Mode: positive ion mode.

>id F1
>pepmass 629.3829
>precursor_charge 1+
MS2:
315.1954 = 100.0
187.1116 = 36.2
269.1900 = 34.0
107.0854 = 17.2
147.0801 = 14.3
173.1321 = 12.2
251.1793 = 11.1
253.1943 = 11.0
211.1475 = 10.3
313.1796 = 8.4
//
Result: Best ion formula, uncertain: C40H53O6+. Estimated probability 0.81. tR 444 s.
Annotated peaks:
107.0854: C8H11+
147.0801: C10H11O+
173.1321: C13H17+
187.1116: C13H15O+
211.1475: C16H19+
251.1793: C19H23+
253.1943: C19H25+
269.1900: C19H25O+
313.1796: C20H25O3+
315.1954: C20H27O3+

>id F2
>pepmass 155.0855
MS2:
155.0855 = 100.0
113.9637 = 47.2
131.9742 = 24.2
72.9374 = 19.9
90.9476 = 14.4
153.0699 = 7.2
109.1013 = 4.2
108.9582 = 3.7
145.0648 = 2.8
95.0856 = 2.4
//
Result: Best ion formula, uncertain: C12H11+. Possibly formed in the source. Some main peaks are unassigned, so the spectrum may be mixed. tR 447 s.

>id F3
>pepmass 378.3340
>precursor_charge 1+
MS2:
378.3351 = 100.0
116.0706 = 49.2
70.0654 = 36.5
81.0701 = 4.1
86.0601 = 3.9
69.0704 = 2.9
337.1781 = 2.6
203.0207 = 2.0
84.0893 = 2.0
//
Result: By mass alone: 116.0706 C5H10NO2+, 86.0601 C4H8NO+, 81.0701 C6H9+, 70.0654 C4H8N+. Often a marker: 70.0654 (proline immonium); isomers are possible. tR 450 s.

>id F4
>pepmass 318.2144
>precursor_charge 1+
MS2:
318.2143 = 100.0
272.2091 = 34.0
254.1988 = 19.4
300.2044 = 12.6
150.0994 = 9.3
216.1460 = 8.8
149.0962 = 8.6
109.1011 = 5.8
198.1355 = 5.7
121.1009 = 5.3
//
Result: Best ion formula, uncertain: C20H29O3+. The selected precursor is its M+1 isotope peak. tR 453 s.

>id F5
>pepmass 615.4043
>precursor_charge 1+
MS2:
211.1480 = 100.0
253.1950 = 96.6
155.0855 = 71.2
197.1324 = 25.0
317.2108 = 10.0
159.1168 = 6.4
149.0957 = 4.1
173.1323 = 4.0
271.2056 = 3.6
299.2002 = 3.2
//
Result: Formula candidates: C40H55O5+, score 0.81. If right, neutral C40H54O5, [M+H]+. If C40H55O5+: fragment formulas: 317.2108 C20H29O3+, 253.1950 C19H25+, 211.1480 C16H19+, 197.1324 C15H17+, 155.0855 C12H11+, 149.0957 C10H13O+. tR 456 s.

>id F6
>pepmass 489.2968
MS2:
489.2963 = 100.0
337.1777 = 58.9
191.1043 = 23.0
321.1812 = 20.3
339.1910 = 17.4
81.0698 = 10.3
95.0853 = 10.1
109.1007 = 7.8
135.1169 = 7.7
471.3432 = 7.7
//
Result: Best ion formula, uncertain: C30H42NaO4+. This ion alone may not settle the call. Estimated probability 0.83. tR 461 s.
Annotated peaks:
81.0698: C6H9+
95.0853: C7H11+
109.1007: C8H13+
135.1169: C10H15+
191.1043: C10H16NaO2+
337.1777: C20H26NaO3+ loss of C10H16O
489.2963: C30H42NaO4+ (precursor)

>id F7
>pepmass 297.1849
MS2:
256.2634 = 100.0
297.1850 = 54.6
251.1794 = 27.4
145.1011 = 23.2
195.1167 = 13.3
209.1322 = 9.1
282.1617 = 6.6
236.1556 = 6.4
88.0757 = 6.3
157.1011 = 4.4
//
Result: The ion is C20H25O2+. tR 463 s.

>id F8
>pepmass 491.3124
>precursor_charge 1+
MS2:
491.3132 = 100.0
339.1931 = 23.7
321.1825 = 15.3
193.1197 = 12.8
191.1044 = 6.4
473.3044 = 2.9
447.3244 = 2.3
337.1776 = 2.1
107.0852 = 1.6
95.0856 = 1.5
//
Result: Best ion formula, uncertain: C30H44NaO4+. Estimated probability 0.56. tR 464 s.
Annotated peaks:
95.0856: C7H11+
107.0852: C8H11+
191.1044: C10H16NaO2+
193.1197: C10H18NaO2+
321.1825: C20H26NaO2+ loss of C10H18O2
337.1776: C20H26NaO3+ loss of C10H18O
339.1931: C20H28NaO3+ loss of C10H16O
447.3244: C29H44NaO2+ loss of CO2
491.3132: C30H44NaO4+ (precursor)

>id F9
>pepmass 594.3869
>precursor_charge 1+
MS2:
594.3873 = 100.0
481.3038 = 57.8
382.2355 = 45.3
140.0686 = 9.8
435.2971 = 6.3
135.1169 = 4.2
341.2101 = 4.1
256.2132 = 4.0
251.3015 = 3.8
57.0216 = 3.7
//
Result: C33H53N3NaO5+; most likely C33H53N3O5 as [M+Na]+. No structure assigned. This ion alone may not settle the call. Estimated probability 0.83. tR 476 s.
Annotated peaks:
135.1169: C10H15+
140.0686: C5H11NNaO2+
382.2355: C22H33NNaO3+
435.2971: C26H40N2NaO2+ loss of C7H13NO3
481.3038: C27H42N2NaO4+ loss of C6H11NO
594.3873: C33H53N3NaO5+ (precursor)

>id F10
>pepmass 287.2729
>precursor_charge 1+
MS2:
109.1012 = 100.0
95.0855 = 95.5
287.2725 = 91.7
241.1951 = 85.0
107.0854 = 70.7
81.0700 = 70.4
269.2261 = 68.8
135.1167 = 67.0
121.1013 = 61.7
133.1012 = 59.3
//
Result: Best ion formula, uncertain: C21H35+. This scan alone may not settle the call. Estimated probability 0.88. tR 479 s.
Annotated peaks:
81.0700: C6H9+
95.0855: C7H11+ loss of C14H24
107.0854: C8H11+ loss of C13H24
109.1012: C8H13+ loss of C13H22
135.1167: C10H15+ loss of C11H20
287.2725: C21H35+ (precursor)

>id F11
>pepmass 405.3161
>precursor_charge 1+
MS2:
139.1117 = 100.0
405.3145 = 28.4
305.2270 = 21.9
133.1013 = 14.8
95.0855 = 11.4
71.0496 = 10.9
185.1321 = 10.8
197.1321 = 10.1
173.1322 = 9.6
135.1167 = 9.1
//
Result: Best ion formula, uncertain: C29H41O+. This ion alone may not settle the call. Estimated probability 0.70. tR 480 s.
Annotated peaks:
71.0496: C4H7O+
95.0855: C7H11+
135.1167: C10H15+
139.1117: C9H15O+
173.1322: C13H17+
185.1321: C14H17+
197.1321: C15H17+
305.2270: C23H29+ loss of C6H12O
405.3145: C29H41O+ (precursor)

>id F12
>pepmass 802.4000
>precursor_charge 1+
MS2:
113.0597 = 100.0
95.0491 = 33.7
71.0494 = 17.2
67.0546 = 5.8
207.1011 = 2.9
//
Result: By mass alone: 113.0597 C6H9O2+, 95.0491 C6H7O+, 71.0494 C4H7O+, 67.0546 C5H7+. tR 484 s.

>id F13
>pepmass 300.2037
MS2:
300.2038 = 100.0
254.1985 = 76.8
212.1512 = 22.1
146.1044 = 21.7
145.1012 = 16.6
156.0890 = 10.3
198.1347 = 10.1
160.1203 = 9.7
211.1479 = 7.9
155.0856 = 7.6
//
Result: The ion is C20H27O2+. The selected precursor is its M+1 isotope peak. tR 490 s.

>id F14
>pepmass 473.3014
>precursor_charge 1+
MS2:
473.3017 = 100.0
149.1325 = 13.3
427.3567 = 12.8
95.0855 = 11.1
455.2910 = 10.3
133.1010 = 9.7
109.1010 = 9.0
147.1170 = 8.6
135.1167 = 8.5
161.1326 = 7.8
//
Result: Best ion formula, uncertain: C30H42NaO3+. This ion alone may not settle the call. Estimated probability 0.89. tR 494 s.
Annotated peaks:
95.0855: C7H11+
109.1010: C8H13+
135.1167: C10H15+
149.1325: C11H17+
161.1326: C12H17+
455.2910: C30H40NaO2+ loss of H2O
473.3017: C30H42NaO3+ (precursor)

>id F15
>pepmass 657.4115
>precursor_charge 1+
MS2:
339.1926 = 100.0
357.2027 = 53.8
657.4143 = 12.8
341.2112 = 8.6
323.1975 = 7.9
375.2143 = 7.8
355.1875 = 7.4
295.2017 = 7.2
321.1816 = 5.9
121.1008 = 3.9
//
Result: C40H58NaO6+; most likely C40H58O6 as [M+Na]+. No structure assigned. Estimated probability 0.71. tR 509 s.
Annotated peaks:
321.1816: C20H26NaO2+
323.1975: C20H28NaO2+
339.1926: C20H28NaO3+
341.2112: C22H29O3+
355.1875: C20H28NaO4+
357.2027: C20H30NaO4+
375.2143: C20H32NaO5+
657.4143: C40H58NaO6+ (precursor)
Candidates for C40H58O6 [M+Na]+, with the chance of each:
CC1=CC2OC(OOC3OC4C=C(C)CCC=C(C)CCC5OC5(C)CCC4=C3C)C(C)=C2CCC2(C)OC2CCC(C)=CCC1: 0.08
C=C1CCC2C(C)(C)CCCC2(C)C1CC=C(C=O)CC(=O)OC1OC(=O)C(=CCC2C(=C)CCC3C(C)(C)CCCC23C)C1O: 0.03
something else: 0.89

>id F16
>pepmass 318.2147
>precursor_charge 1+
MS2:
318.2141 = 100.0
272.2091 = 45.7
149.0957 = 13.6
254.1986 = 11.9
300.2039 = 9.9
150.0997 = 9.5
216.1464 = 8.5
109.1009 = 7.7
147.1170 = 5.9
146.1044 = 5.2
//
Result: Neutral losses: H2O to 300.2039, CH2O2 to 272.2091, CH2O2 + H2O to 254.1986. By mass alone: 149.0957 C10H13O+, 109.1009 C8H13+. tR 511 s.

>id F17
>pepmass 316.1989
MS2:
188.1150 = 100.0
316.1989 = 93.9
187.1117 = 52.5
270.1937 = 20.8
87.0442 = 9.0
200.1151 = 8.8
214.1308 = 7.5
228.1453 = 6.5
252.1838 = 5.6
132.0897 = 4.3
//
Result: Best ion formula, uncertain: C20H27O3+. The selected precursor is its M+1 isotope peak. tR 525 s.

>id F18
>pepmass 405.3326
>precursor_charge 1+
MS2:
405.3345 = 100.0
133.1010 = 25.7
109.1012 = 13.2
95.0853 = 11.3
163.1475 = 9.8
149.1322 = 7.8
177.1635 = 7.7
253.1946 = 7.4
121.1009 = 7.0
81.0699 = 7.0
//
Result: Formula candidates: C21H45N2O5+, score 0.09. By mass alone: 149.1322 C11H17+, 109.1012 C8H13+, 95.0853 C7H11+, 81.0699 C6H9+. tR 528 s.

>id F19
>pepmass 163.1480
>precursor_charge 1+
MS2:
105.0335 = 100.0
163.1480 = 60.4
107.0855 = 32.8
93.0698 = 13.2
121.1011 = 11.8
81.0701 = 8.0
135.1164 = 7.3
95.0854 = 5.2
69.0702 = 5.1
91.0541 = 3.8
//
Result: Best ion formula, uncertain: C12H19+. tR 543 s.

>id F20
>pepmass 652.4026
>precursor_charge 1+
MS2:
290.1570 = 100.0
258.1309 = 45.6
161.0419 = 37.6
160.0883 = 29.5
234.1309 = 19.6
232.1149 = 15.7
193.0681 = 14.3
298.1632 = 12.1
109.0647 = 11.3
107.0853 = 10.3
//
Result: By mass alone: 109.0647 C7H9O+, 107.0853 C8H11+. tR 546 s.

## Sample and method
Source given for the study: environmental samples
Mass spectrometer: Q Exactive
Method: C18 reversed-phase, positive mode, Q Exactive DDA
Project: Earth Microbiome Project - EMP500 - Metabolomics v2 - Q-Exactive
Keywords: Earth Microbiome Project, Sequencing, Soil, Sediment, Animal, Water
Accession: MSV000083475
